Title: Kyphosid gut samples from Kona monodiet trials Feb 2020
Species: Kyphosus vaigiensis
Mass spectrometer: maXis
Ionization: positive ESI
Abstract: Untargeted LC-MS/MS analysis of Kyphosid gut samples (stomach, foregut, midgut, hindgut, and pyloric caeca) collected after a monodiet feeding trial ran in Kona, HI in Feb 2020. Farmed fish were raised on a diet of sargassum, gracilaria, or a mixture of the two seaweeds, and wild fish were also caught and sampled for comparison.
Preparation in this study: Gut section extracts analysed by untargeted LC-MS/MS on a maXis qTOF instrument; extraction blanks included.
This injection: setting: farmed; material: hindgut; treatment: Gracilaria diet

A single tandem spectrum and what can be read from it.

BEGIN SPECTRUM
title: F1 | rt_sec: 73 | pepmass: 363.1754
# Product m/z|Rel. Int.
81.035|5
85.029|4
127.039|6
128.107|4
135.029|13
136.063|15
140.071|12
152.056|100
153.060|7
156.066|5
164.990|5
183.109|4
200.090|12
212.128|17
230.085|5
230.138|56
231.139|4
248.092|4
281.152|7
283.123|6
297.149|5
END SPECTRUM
Low-mass fragments fit 140.071 C7H10NO2+, 127.039 C6H7O3+.
